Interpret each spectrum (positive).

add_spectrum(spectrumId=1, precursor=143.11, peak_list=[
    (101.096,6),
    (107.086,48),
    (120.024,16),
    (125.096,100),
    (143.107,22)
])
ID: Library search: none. Formula: undetermined. RT 2.9 min.

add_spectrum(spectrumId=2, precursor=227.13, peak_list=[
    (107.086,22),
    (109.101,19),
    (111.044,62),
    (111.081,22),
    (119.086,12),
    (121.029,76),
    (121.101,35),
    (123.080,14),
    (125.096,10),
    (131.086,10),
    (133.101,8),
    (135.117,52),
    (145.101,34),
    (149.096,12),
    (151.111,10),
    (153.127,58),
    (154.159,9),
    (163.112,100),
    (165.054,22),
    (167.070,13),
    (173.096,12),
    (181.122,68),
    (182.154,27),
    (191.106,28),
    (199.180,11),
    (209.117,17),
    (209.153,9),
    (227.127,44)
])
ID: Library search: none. Formula: undetermined. Low-mass fragments fit 135.117 C10H15+, 133.101 C10H13+, 121.101 C9H13+, 119.086 C9H11+, 111.081 C7H11O+, 111.044 C6H7O2+, 109.101 C8H13+, 107.086 C8H11+. RT 3.0 min.

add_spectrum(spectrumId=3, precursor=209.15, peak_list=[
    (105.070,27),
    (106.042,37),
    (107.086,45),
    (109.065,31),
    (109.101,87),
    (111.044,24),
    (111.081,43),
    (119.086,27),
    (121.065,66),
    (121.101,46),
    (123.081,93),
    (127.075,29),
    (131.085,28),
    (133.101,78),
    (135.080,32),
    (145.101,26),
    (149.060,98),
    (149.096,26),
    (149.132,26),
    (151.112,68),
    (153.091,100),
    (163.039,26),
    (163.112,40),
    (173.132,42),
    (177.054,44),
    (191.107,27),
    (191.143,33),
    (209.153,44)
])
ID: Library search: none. Formula: undetermined. RT 2.9 min.

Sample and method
Listed for the study as a whole: Homo sapiens, Felis catus
MS platform: qExactive
Study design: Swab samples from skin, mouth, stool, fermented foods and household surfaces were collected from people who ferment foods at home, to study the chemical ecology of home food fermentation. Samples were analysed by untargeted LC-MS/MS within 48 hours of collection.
Extract: 70% methanol swab extract
Method: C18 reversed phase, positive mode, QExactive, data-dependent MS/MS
Dataset: Fermentation Festival Samples GNPS
Keywords: Fermentation
Accession: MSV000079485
